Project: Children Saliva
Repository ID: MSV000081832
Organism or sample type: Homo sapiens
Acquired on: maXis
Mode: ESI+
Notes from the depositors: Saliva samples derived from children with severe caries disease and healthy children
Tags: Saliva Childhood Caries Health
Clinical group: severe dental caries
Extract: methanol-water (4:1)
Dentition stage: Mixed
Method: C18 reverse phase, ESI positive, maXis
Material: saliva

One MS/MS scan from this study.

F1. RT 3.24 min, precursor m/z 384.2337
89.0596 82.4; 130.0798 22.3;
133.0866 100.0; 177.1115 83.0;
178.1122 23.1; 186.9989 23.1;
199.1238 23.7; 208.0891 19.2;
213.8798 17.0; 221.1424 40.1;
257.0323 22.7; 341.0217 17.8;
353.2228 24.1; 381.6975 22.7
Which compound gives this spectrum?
Small ions: 133.0866 C6H13O3+, 89.0596 C4H9O2+. Often a marker: 133.0866 (polyethylene glycol unit), 89.0596 (polyethylene glycol unit); isomers are possible. Formula: undetermined. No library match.
